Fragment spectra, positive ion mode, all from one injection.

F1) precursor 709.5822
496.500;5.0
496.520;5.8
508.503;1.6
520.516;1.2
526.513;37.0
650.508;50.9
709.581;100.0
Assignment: Mass differences fit C3H9N to 650.508. Tentative formulas, best first: C38H82N2O7P+ (95% of fragment height). tR 5.8 min.

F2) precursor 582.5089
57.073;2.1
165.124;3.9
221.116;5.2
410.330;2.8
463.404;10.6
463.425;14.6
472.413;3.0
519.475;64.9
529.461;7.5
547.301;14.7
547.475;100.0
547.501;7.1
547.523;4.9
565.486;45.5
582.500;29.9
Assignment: Mass differences fit NH3 to 565.486, H2O + NH3 to 547.475. tR 6.0 min.

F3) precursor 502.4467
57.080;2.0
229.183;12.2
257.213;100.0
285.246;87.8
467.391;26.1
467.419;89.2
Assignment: Likely formula C29H56O5 ([M+NH4]+, ion C29H60NO5+). tR 6.1 min.

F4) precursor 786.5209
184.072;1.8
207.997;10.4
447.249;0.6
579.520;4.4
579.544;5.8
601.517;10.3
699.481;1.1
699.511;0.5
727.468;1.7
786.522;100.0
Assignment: Likely formula C40H78NO10P ([M+Na]+, ion C40H78NNaO10P+). Likely class: Glycerophospholipids. tR 6.2 min.

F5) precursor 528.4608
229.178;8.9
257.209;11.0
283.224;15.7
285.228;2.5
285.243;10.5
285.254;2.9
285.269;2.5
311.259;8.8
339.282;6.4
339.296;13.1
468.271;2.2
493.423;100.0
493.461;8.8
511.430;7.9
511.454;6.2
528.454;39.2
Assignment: Tentative formulas, best first: C31H62NO5+ (39% of fragment height). tR 6.2 min.

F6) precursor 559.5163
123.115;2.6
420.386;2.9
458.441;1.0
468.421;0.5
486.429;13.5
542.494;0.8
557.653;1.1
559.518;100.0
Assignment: Tentative formulas, best first: C36H67N2O2+ (59% of fragment height). tR 6.4 min.

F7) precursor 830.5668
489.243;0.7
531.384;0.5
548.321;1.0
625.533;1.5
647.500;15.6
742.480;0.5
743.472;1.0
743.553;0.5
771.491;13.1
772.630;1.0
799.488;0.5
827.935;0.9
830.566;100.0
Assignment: Likely formula C48H81NO8P ([M]+, ion C48H81NO8P+). tR 6.5 min.

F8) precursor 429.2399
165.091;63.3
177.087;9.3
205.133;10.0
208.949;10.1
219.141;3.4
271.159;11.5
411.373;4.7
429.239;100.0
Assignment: Tentative formulas, best first: C21H37N2O5S+ (78% of fragment height). tR 6.6 min.

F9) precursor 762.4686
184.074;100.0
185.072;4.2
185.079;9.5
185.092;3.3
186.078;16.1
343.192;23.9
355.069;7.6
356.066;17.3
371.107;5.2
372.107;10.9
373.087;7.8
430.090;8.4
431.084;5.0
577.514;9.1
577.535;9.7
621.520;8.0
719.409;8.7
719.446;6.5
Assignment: Likely the lipid PS O-36:8 (C42H68NO9P, [M+H]+). tR 6.7 min.

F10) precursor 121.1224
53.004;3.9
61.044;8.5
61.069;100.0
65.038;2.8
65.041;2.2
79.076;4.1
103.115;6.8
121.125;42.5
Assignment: Tentative composition C6H17O2+. Some main peaks are unassigned, so the spectrum may be mixed. tR 6.8 min.

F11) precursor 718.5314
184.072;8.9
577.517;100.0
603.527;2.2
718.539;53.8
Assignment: Mass differences fit C2H8NO4P to 577.517. Tentative composition C39H77NO8P+. This scan alone may not settle the call. tR 6.9 min.

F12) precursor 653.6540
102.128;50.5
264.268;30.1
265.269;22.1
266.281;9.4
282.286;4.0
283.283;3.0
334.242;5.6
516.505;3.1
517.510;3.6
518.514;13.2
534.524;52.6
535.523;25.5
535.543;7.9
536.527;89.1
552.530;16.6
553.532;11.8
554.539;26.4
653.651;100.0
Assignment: Low-mass fragments fit 102.128 C6H16N+. Tentative formulas, best first: C41H85N2O3+ (49% of fragment height). tR 7.1 min.

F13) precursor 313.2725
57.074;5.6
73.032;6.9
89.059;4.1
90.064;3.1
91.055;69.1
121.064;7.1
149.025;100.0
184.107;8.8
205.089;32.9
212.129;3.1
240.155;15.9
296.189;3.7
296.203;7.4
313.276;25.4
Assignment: Tentative composition C19H37O3+. This scan alone may not settle the call. tR 7.5 min.

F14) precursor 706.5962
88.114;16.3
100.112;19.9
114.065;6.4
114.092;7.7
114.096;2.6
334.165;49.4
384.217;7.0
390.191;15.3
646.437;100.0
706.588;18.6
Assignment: Low-mass fragments fit 114.092 C6H12NO+, 100.112 C6H14N+. tR 7.5 min.

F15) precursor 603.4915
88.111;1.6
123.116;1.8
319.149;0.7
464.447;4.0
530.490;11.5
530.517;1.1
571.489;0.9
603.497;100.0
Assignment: Low-mass fragments fit 123.116 C9H15+, 88.111 C5H14N+. Tentative formulas, best first: C33H67N2O7+ (81% of fragment height). tR 7.8 min.

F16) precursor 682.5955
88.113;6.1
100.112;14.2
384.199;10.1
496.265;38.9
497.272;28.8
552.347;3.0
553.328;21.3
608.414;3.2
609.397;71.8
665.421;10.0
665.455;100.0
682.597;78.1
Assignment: Low-mass fragments fit 100.112 C6H14N+, 88.113 C5H14N+. tR 7.8 min.

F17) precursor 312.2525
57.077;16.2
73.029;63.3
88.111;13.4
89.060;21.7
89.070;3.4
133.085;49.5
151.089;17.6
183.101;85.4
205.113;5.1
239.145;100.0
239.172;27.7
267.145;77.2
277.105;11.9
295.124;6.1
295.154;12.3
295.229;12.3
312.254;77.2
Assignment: Ion formula C18H34NO3+; adduct and structure open. tR 8.0 min.

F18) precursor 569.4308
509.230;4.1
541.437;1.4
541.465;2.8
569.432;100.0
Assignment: Mass differences fit CO to 541.437. Ion formula C35H62KO3+; adduct and structure open. This ion alone may not settle the call. tR 8.2 min.

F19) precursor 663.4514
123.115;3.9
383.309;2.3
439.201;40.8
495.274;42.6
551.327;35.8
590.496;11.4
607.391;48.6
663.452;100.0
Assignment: Mass differences fit C4H8 to 607.391. Likely Tris(2,4-di-tert-butylphenyl)phosphate, CC(C)(C)c1ccc(OP(=O)(Oc2ccc(C(C)(C)C)cc2C(C)(C)C)Oc2ccc(C(C)(C)C)cc2C(C)(C)C)c(C(C)(C)C)c1 (C42H63O4P, [M+H]+). Likely class: Organic phosphoric acids and derivatives. tR 8.4 min.
Ranked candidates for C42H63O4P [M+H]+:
  Tris(2,4-di-tert-butylphenyl)phosphate, CC(C)(C)c1ccc(OP(=O)(Oc2ccc(C(C)(C)C)cc2C(C)(C)C)Oc2ccc(C(C)(C)C)cc2C(C)(C)C)c(C(C)(C)C)c1 (0.78)
  tris(3,5-ditert-butylphenyl) phosphate, CC(C)(C)c1cc(OP(=O)(Oc2cc(C(C)(C)C)cc(C(C)(C)C)c2)Oc2cc(C(C)(C)C)cc(C(C)(C)C)c2)cc(C(C)(C)C)c1 (0.04)
  something else (0.18)

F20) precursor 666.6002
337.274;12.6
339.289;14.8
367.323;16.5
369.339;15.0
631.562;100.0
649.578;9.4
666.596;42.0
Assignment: Ion formula C41H80NO5+; adduct and structure open. This scan alone may not settle the call. tR 8.5 min.

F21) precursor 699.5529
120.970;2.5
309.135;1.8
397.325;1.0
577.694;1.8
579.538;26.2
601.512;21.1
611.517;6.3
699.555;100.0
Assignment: Ion formula C42H76NaO6+; adduct and structure open. This ion alone may not settle the call. tR 8.7 min.

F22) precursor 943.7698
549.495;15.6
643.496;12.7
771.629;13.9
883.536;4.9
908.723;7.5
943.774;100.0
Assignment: Tentative composition C57H103N2O8+. This ion alone may not settle the call. tR 8.8 min.

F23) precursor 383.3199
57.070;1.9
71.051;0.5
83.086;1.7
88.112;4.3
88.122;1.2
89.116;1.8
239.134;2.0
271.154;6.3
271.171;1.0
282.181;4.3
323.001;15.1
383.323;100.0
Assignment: Low-mass fragments fit 88.112 C5H14N+, 83.086 C6H11+, 57.070 C4H9+. tR 8.8 min.

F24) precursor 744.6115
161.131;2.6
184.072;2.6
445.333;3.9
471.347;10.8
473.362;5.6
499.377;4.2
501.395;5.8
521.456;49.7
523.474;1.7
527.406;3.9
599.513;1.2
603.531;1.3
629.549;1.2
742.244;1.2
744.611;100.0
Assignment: Tentative composition C46H82NO6+. tR 8.9 min.

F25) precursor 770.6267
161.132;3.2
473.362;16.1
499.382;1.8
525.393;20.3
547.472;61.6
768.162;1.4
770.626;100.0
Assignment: Fragment formulas: 547.472 C35H63O4+, 525.393 C34H53O4+, 473.362 C30H49O4+, 161.132 C12H17+. Tentative composition C48H84NO6+. tR 9.0 min.

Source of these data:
Species: Homo sapiens
Method: QTOF positive mode
Treatment: one hour after acute exercise
Material: subcutaneous adipose tissue
Title: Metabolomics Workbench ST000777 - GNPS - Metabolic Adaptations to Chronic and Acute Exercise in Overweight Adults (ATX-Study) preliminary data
